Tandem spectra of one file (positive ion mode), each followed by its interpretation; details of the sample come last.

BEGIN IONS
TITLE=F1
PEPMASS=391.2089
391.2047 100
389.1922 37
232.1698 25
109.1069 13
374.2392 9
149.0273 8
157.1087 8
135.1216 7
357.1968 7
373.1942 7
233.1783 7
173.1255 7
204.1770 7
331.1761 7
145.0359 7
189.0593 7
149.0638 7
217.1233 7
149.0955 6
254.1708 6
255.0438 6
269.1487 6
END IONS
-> By mass alone: 157.1087 C6H13N4O+. Elutes at 267 s.

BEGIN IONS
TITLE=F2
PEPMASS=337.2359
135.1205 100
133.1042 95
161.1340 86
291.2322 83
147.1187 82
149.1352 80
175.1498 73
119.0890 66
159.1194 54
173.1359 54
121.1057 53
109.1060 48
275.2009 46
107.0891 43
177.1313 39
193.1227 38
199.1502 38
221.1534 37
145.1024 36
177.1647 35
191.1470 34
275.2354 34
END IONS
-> Ion formula C20H33O4+; adduct and structure open. This scan alone may not settle the call. Much of the strong signal is not assigned to this ion. Elutes at 268 s.

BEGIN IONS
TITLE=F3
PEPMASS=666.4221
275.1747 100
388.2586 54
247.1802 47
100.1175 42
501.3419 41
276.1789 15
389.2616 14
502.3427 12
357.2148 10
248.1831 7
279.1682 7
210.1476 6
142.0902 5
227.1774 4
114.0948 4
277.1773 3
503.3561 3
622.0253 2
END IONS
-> Likely formula C37H55N5O6 ([M+H]+, ion C37H56N5O6+). Class: Carboxylic acids and derivatives. Elutes at 269 s.
Annotated peaks: 227.1774: C12H23N2O2+; 279.1682: C10H23N4O5+; 357.2148: C16H29N4O5+; 388.2586: C17H34N5O5+; 501.3419: C34H45O3+

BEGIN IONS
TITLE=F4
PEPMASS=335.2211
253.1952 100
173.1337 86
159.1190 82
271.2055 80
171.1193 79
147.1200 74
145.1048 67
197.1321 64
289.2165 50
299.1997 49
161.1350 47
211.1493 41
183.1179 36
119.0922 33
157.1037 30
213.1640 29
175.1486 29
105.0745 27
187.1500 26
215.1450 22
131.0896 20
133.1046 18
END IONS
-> Ion formula C20H31O4+; adduct and structure open. Another ion of the same compound would help confirm this. Much of the strong signal is not assigned to this ion. Elutes at 271 s.

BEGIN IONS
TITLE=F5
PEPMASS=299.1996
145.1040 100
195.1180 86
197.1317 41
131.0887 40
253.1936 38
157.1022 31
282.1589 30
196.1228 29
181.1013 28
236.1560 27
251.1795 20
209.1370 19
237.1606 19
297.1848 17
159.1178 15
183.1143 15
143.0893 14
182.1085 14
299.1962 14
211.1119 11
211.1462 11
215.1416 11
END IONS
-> Ion formula C20H27O2+; adduct and structure open. Elutes at 271 s.

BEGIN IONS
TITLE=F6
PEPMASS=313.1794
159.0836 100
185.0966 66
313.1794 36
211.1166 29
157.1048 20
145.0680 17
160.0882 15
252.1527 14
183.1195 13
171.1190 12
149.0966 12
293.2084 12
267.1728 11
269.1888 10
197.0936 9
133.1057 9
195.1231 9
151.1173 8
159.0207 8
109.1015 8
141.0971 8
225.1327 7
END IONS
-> Ion formula probably C20H25O3+. This scan alone may not settle the call. Much of the strong signal is not assigned to this ion. Elutes at 275 s.

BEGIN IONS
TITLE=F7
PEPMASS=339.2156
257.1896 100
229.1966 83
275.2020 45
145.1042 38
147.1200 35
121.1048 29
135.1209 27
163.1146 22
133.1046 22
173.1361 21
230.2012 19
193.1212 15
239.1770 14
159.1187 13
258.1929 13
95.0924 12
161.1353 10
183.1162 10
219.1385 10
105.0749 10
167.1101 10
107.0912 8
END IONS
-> Ion formula C19H31O5+; adduct and structure open. This scan alone may not settle the call. Elutes at 276 s.

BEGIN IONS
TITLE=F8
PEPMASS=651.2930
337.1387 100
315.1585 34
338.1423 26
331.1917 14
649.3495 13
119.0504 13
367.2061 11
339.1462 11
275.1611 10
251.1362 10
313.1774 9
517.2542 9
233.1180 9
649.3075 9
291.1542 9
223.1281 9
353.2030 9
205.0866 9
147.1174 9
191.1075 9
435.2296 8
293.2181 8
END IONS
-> Ion formula C38H44NaO8+; adduct and structure open. Another ion of the same compound would help confirm this. Elutes at 281 s.

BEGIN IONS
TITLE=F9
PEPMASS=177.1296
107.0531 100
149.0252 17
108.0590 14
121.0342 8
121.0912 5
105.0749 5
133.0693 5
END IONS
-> Ranked ion formulas (unconfirmed): C9H21OS+ (score 0.29, explains 53%). Elutes at 292 s.

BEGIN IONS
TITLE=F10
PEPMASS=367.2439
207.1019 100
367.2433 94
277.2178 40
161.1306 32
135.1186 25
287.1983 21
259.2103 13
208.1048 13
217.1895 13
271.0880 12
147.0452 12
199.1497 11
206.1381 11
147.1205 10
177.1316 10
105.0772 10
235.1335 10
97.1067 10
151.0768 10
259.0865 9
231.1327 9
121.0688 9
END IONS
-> By mass alone: 135.1186 C10H15+. Elutes at 293 s.

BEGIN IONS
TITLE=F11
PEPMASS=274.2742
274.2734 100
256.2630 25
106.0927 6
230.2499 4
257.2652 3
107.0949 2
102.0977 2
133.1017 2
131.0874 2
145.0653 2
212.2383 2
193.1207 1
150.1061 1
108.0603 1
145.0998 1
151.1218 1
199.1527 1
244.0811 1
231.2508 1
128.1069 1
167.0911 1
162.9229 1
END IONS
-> Ion formula probably C16H36NO2+. Elutes at 295 s.

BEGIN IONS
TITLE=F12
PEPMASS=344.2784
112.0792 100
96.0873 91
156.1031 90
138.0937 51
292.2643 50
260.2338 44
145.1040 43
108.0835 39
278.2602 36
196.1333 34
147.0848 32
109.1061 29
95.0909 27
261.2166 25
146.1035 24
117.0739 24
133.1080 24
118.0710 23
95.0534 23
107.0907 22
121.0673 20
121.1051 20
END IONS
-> Ion formula probably C19H38NO4+. Much of the strong signal is not assigned to this ion. Elutes at 299 s.

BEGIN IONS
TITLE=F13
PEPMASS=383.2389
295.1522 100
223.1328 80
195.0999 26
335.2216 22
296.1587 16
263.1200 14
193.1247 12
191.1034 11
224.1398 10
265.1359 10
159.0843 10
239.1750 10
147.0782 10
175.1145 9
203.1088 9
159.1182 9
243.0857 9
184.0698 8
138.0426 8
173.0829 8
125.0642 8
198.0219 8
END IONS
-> By mass alone: 159.1182 C12H15+. Elutes at 304 s.

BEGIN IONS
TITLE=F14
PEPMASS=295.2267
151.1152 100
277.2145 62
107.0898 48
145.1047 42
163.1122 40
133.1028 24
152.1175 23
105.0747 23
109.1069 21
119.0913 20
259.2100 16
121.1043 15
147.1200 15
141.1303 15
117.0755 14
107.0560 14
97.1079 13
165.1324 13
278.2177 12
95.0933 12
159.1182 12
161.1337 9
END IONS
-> Ion formula C18H31O3+; adduct and structure open. This scan alone may not settle the call. Much of the strong signal is not assigned to this ion. Elutes at 306 s.

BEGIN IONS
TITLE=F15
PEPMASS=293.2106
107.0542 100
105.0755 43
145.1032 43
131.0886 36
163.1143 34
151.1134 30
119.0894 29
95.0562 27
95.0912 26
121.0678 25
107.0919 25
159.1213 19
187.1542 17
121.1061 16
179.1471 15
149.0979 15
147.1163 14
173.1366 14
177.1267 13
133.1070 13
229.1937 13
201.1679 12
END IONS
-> Ion formula C18H29O3+; adduct and structure open. This scan alone may not settle the call. Much of the strong signal is not assigned to this ion. Elutes at 309 s.

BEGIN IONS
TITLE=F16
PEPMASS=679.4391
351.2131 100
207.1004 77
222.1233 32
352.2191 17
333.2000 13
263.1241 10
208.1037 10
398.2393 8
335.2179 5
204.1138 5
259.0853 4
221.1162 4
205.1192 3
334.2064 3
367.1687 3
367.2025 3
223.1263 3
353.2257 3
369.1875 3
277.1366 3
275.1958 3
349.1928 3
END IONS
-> Ion formula probably C36H64NaO10+. Elutes at 311 s.
Annotated peaks: 207.1004: C10H16NaO3+; 351.2131: C27H27+

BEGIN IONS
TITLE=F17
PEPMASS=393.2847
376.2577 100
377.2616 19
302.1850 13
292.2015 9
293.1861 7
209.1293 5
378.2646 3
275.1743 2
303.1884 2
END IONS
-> Ion formula C21H37N4O3+; adduct and structure open. Another ion of the same compound would help confirm this. Elutes at 312 s.

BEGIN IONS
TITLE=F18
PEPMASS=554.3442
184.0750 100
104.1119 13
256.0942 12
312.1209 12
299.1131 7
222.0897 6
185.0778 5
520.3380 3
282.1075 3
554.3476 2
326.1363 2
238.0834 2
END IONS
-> Likely formula C26H52NO9P ([M+H]+, ion C26H53NO9P+). Class: Glycerophospholipids. Elutes at 314 s.
Structure candidates for C26H52NO9P [M+H]+, most likely first: CC(=O)OC(COCCCCCCCCCCCCCCCC(=O)O)COP(=O)([O-])OCC[N+](C)(C)C, p=0.24; CCCCCCCCC1OC1CCCCCCCC(=O)OCC(COP(=O)([O-])OCC[N+](C)(C)C)OO (in silico), p=0.05; other, p=0.71
Annotated peaks: 184.0750: C5H15NO4P+; 222.0897: C8H17NO4P+; 256.0942: C8H19NO6P+; 312.1209: C11H23NO7P+; 554.3476: C26H53NO9P+ precursor

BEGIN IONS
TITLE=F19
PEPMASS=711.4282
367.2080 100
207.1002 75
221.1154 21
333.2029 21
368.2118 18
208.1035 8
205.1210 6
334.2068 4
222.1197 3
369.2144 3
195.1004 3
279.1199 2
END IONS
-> Ion formula probably C36H64NaO12+. Elutes at 316 s.
Annotated peaks: 205.1210: C11H18NaO2+; 207.1002: C10H16NaO3+; 221.1154: C11H18NaO3+; 367.2080: C27H27O+

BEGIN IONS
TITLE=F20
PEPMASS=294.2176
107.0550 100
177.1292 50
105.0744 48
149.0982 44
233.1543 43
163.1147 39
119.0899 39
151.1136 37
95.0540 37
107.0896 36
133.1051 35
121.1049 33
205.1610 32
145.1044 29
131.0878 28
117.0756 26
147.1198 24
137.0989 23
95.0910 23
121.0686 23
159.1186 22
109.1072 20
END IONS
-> By mass alone: 159.1186 C12H15+, 151.1136 C10H15O+. Elutes at 316 s.

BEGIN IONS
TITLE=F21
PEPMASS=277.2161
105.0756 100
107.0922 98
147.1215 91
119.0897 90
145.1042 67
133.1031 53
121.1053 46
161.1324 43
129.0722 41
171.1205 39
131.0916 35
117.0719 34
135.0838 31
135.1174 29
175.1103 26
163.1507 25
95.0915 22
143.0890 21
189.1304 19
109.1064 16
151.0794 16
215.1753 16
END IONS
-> Ion formula C18H29O2+; adduct and structure open. This scan alone may not settle the call. Much of the strong signal is not assigned to this ion. Elutes at 319 s.

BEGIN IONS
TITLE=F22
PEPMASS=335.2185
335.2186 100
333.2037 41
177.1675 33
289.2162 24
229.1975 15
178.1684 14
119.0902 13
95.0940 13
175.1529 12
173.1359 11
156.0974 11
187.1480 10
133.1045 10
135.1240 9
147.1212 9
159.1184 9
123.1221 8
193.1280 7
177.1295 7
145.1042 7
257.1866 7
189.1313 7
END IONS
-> Likely formula C18H32O4 ([M+Na]+, ion C18H32NaO4+). Elutes at 319 s.

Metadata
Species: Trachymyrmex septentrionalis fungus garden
Acquired on: maXis
Time: day 2
Extract: dichloromethane:methanol 2:1
Material: fungus garden
Treatment: PBS control
Project: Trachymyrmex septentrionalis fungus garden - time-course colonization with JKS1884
